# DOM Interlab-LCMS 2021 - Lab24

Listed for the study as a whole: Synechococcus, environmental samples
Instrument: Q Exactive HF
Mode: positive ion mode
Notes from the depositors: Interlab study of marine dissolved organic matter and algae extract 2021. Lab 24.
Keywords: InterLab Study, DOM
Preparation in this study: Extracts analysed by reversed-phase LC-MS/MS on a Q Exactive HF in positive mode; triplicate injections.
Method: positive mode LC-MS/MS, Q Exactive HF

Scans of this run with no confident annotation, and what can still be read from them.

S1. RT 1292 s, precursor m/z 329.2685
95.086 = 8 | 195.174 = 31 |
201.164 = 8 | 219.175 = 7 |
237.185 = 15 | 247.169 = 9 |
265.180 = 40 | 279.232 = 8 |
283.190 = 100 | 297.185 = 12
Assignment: Composition C19H37O4+; not identified further. A better scan would help confirm this. Much of the strong signal is not assigned to this ion.

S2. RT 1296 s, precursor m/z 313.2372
109.101 = 12 = C8H13+ | 135.117 = 17 = C10H15+ |
165.091 = 12 = C10H13O2+ | 207.138 = 28 |
245.191 = 12 = C17H25O+ (loss of CH8O3) | 249.149 = 100 |
263.201 = 59 = C17H27O2+ (loss of CH6O2) | 281.175 = 53 |
281.211 = 71 = C17H29O3+ (loss of CH4O) | 299.222 = 19 = C17H31O4+ (loss of CH2)
Assignment: Composition C18H33O4+; not identified further.

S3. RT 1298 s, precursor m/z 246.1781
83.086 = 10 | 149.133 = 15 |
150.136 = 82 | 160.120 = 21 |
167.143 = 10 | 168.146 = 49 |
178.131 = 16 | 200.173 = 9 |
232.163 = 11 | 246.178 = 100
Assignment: Composition C13H25O4+; not identified further. The selected precursor is its M+1 isotope peak.

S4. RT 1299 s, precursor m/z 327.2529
81.070 = 15 = C6H9+ | 95.085 = 18 = C7H11+ |
98.984 = 30 | 121.101 = 20 = C9H13+ |
139.112 = 19 = C9H15O+ | 185.117 = 17 = C10H17O3+ |
235.169 = 100 | 263.164 = 64 |
277.216 = 33 = C18H29O2+ (loss of CH6O2) | 295.190 = 37
Assignment: C19H35O4+; most likely C19H34O4 as [M+H]+. No structure assigned.

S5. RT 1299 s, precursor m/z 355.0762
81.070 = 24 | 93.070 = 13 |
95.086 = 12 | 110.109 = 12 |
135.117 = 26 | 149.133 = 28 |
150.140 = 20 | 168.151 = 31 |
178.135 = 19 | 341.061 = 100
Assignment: Small ions: 149.133 C11H17+, 135.117 C10H15+, 95.086 C7H11+, 93.070 C7H9+, 81.070 C6H9+. Formula candidates: C17H20ClO4S+ (score 0.12, explains 97%). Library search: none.

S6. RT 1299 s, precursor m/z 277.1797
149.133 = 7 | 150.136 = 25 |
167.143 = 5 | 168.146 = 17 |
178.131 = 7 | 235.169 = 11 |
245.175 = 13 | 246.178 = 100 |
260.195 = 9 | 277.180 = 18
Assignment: Composition C17H25O3+; not identified further. A better scan would help confirm this. Much of the strong signal is not assigned to this ion.

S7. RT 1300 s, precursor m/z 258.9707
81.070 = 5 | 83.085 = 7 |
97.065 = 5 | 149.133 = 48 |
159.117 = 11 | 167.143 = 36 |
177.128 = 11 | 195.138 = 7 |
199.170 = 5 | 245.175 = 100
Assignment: Formula: undetermined. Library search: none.

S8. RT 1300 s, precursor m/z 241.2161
95.086 = 79 = C7H11+ | 107.086 = 49 = C8H11+ |
109.101 = 100 = C8H13+ | 121.101 = 47 = C9H13+ |
123.117 = 56 = C9H15+ | 135.117 = 43 |
139.075 = 55 | 153.091 = 84 |
163.148 = 44 = C12H19+ (loss of C3H10O2) | 191.179 = 76 = C14H23+ (loss of CH6O2)
Assignment: C15H29O2+; most likely C15H28O2 as [M+H]+. No structure assigned.

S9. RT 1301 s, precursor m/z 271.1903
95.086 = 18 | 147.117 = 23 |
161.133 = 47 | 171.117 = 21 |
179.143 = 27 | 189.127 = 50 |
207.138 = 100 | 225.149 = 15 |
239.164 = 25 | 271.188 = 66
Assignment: Neutral losses: CH4O to 239.164, C2H6O to 225.149. Formula candidates: C15H27O4+ (score 0.86, explains 96%). The first would be C15H26O4 as [M+H]+. Under C15H27O4+: fragment formulas: 239.164 C14H23O3+, 225.149 C13H21O3+, 207.138 C13H19O2+, 189.127 C13H17O+, 179.143 C12H19O+, 171.117 C13H15+, 161.133 C12H17+, 147.117 C11H15+, 95.086 C7H11+. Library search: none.

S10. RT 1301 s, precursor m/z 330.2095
139.076 = 15 = C8H11O2+ | 169.105 = 67 = C10H17S+ |
213.164 = 18 = C16H21+ | 229.126 = 32 = C12H21O2S+ |
231.175 = 27 = C16H23O+ (loss of CH9NO2S) | 249.185 = 43 = C16H25O2+ (loss of CH7NOS) |
263.201 = 74 = C17H27O2+ (loss of H5NOS) | 270.189 = 21 = C15H28NOS+ (loss of C2H4O2) |
281.211 = 100 = C17H29O3+ (loss of H3NS) | 330.211 = 15 = C17H32NO3S+ precursor
Assignment: Best ion formula, uncertain: C17H32NO3S+.

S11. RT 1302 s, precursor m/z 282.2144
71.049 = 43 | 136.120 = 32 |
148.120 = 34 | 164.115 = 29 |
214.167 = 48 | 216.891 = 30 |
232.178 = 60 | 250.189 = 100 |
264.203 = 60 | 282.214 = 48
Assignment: Neutral losses: H2O to 264.203, CH4O to 250.189. Small ions: 71.049 C4H7O+. Formula: undetermined. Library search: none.

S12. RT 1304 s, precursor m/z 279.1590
57.070 = 12 = C4H9+ | 81.070 = 7 = C6H9+ |
95.086 = 12 = C7H11+ | 109.101 = 8 = C8H13+ |
121.101 = 7 = C9H13+ | 149.024 = 100 = C8H5O3+ |
218.118 = 7 | 247.169 = 13 |
261.222 = 7 | 279.157 = 8 = C16H23O4+ precursor
Assignment: Likely Dibutyl phthalate, CCCCOC(=O)c1ccccc1C(=O)OCCCC or a close isomer (C16H22O4, [M+H]+). Class: Benzene and substituted derivatives.
Structure candidates for C16H22O4 [M+H]+, most likely first: Dibutyl phthalate, CCCCOC(=O)c1ccccc1C(=O)OCCCC, p=39%; MEHP, CCCCC(CC)COC(=O)c1ccccc1C(=O)O, p=10%; Octyl hydrogen phthalate, CCCCCCCCOC(=O)c1ccccc1C(=O)O, p=7%; Diisobutyl phthalate, CC(C)COC(=O)c1ccccc1C(=O)OCC(C)C, p=6%; not listed, p=38%

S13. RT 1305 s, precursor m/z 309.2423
71.086 = 25 = C5H11+ | 99.080 = 33 = C6H11O+ |
109.101 = 26 = C8H13+ | 125.096 = 31 = C8H13O+ |
135.117 = 23 = C10H15+ | 151.112 = 44 = C10H15O+ |
203.128 = 35 | 259.206 = 23 = C18H27O+ (loss of CH6O2) |
277.216 = 100 = C18H29O2+ (loss of CH4O) | 309.243 = 43 = C19H33O3+ precursor
Assignment: Tentatively the lipid FA 18:3;O methyl ester (C19H32O3, [M+H]+).

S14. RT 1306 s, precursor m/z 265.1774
81.070 = 12 = C6H9+ | 95.086 = 17 = C7H11+ |
109.101 = 14 = C8H13+ | 121.101 = 9 = C9H13+ |
145.101 = 8 = C11H13+ | 149.132 = 8 = C11H17+ |
191.180 = 8 = C14H23+ (loss of H3NaO3) | 219.108 = 7 |
233.154 = 8 | 265.178 = 100 = C14H26NaO3+ precursor
Assignment: Best ion formula, uncertain: C14H26NaO3+.

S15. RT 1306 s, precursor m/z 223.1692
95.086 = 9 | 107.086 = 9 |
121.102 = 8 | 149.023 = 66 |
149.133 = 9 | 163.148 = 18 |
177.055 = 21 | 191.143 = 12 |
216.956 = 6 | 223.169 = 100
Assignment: Composition C14H23O2+; not identified further.

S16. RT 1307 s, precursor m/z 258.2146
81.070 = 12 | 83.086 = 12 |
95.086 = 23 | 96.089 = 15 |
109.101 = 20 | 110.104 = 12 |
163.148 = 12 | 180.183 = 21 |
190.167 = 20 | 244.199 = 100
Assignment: Formula: undetermined. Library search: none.

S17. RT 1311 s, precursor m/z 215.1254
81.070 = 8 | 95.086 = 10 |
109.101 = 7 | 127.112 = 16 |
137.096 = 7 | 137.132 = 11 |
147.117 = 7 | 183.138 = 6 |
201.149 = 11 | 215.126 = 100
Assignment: Formula: undetermined. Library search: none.

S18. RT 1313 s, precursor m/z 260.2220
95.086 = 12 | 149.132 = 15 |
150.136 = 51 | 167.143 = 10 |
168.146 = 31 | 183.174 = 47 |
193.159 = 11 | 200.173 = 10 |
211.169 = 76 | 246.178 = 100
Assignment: C14H30NO3+; most likely C14H26O3 as [M+NH4]+. No structure assigned. Much of the strong signal is not assigned to this ion.

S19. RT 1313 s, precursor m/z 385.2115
137.096 = 6 = C9H13O+ | 223.131 = 22 = C11H20NaO3+ |
235.131 = 9 = C12H20NaO3+ | 261.186 = 6 |
303.196 = 13 | 304.171 = 5 |
321.206 = 11 | 335.221 = 5 |
349.235 = 100 = C19H34NaO4+ (loss of HCl) | 385.211 = 52 = C19H35ClNaO4+ precursor
Assignment: C19H35ClNaO4+; most likely C19H35ClO4 as [M+Na]+. No structure assigned.

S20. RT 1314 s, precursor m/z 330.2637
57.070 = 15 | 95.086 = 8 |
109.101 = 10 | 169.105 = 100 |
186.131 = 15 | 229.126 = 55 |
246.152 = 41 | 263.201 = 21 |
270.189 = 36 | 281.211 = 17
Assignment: Best ion formula, uncertain: C18H36NO4+. Much of the strong signal is not assigned to this ion.

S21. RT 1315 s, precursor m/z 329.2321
95.086 = 29 = C7H11+ | 109.101 = 58 = C8H13+ |
119.086 = 24 = C9H11+ | 127.112 = 43 = C8H15O+ |
135.117 = 31 = C10H15+ | 137.096 = 37 = C9H13O+ |
173.117 = 100 = C9H17O3+ | 237.185 = 22 = C15H25O2+ (loss of C3H8O3) |
279.232 = 77 | 283.191 = 26 = C16H27O4+ (loss of C2H6O)
Assignment: Best ion formula, uncertain: C18H33O5+.

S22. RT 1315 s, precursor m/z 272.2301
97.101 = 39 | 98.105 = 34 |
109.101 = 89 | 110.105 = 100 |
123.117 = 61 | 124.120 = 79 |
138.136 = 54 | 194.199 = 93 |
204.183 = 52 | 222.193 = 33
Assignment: Formula: undetermined. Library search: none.

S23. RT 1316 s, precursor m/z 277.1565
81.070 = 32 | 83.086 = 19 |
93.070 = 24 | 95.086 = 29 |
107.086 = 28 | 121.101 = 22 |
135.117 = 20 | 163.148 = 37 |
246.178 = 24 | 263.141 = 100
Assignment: Small ions: 163.148 C12H19+, 135.117 C10H15+, 121.101 C9H13+, 107.086 C8H11+, 95.086 C7H11+, 93.070 C7H9+, 83.086 C6H11+, 81.070 C6H9+. Formula candidates: C13H26O4P+ (score 0.11, explains 82%). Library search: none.

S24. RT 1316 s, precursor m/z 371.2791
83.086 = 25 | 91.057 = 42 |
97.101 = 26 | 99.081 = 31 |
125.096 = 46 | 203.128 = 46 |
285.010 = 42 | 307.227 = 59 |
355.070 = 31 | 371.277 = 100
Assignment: Small ions: 125.096 C8H13O+, 99.081 C6H11O+, 97.101 C7H13+, 83.086 C6H11+. Formula: undetermined. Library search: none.

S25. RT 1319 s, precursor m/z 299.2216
95.085 = 25 = C7H11+ | 107.086 = 22 = C8H11+ |
133.101 = 28 = C10H13+ | 137.096 = 22 = C9H13O+ |
203.179 = 26 = C15H23+ (loss of C2H8O4) | 221.190 = 31 = C15H25O+ (loss of C2H6O3) |
249.185 = 100 = C16H25O2+ (loss of CH6O2) | 267.197 = 53 |
281.212 = 74 = C17H29O3+ (loss of H2O) | 283.031 = 25
Assignment: C17H31O4+; most likely C17H30O4 as [M+H]+. No structure assigned.

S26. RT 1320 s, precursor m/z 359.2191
95.086 = 9 = C7H11+ | 207.102 = 31 = C12H15O3+ |
217.159 = 7 = C15H21O+ | 235.097 = 18 |
235.169 = 7 = C15H23O2+ | 237.067 = 6 |
267.123 = 11 | 277.216 = 9 = C18H29O2+ (loss of C2H3NaO2) |
304.165 = 8 = C16H25NaO4+• | 359.221 = 100 = C20H32NaO4+ precursor
Assignment: C20H32NaO4+; most likely C20H32O4 as [M+Na]+. No structure assigned. A better scan would help confirm this.

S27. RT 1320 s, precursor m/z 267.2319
69.070 = 35 = C5H9+ | 95.086 = 43 = C7H11+ |
123.117 = 36 = C9H15+ | 133.101 = 42 = C10H13+ |
135.117 = 40 = C10H15+ | 175.148 = 58 |
189.164 = 39 = C14H21+ (loss of C3H10O2) | 217.195 = 100 = C16H25+ (loss of CH6O2) |
235.169 = 95 | 235.206 = 84 = C16H27O+ (loss of CH4O)
Assignment: Tentatively the lipid FA 16:1;O methyl ester (C17H32O3, [M+H-H2O]+).

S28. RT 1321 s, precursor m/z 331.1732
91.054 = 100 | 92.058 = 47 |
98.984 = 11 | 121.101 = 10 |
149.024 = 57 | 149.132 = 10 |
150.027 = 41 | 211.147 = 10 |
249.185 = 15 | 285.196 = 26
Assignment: Likely Benzyl butyl phthalate, CCCCOC(=O)c1ccccc1C(=O)OCc1ccccc1 or a close isomer (C19H20O4, [M+NH4]+). The selected precursor is its M+1 isotope peak.

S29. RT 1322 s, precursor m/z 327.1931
81.070 = 13 = C6H9+ | 98.984 = 15 |
107.086 = 11 = C8H11+ | 109.101 = 12 = C8H13+ |
125.096 = 14 = C8H13O+ | 165.128 = 20 = C11H17O+ |
277.216 = 76 | 295.227 = 12 |
309.242 = 27 | 327.193 = 100 = C19H28NaO3+ precursor
Assignment: Composition C19H28NaO3+; not identified further. Another ion of the same compound would help confirm this.

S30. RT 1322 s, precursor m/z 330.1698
91.054 = 100 = C7H7+ | 95.086 = 4 |
149.023 = 67 = C8H5O3+ | 169.105 = 4 |
205.086 = 14 = C12H13O3+ | 210.193 = 7 |
235.205 = 4 | 238.188 = 4 |
266.184 = 9 | 284.194 = 32
Assignment: Likely Benzyl butyl phthalate, CCCCOC(=O)c1ccccc1C(=O)OCc1ccccc1 or a close isomer (C19H20O4, [M+NH4]+). Class: Benzene and substituted derivatives.
Structure candidates for C19H20O4 [M+NH4]+, most likely first: Benzyl butyl phthalate, CCCCOC(=O)c1ccccc1C(=O)OCc1ccccc1, p=42%; not listed, p=58%

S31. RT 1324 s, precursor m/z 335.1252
93.070 = 5 = C7H9+ | 95.086 = 4 = C7H11+ |
109.101 = 7 = C8H13+ | 121.101 = 5 = C9H13+ |
123.081 = 4 = C8H11O+ | 173.118 = 11 |
221.094 = 14 = C14H14NaO+ | 249.185 = 9 |
303.197 = 7 | 335.126 = 100 = C19H20NaO4+ precursor
Assignment: Best ion formula, uncertain: C19H20NaO4+.

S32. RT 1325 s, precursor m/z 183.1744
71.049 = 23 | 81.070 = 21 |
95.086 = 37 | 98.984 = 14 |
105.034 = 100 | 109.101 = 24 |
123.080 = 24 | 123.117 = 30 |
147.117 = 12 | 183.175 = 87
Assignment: C12H23O+; most likely C12H22O as [M+H]+. No structure assigned.

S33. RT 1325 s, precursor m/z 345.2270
83.086 = 31 = C6H11+ | 111.081 = 40 = C7H11O+ |
113.096 = 28 = C7H13O+ | 133.101 = 87 = C10H13+ |
147.117 = 27 = C11H15+ | 151.112 = 30 = C10H15O+ |
165.091 = 28 = C10H13O2+ | 165.128 = 36 = C11H17O+ |
277.216 = 100 | 313.194 = 39
Assignment: C18H33O6+; most likely C18H32O6 as [M+H]+. No structure assigned.

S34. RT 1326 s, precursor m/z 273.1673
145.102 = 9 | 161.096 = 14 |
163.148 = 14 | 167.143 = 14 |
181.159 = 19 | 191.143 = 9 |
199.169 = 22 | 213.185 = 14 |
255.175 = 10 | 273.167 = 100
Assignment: Small ions: 163.148 C12H19+, 145.102 C11H13+. Formula: undetermined. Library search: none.
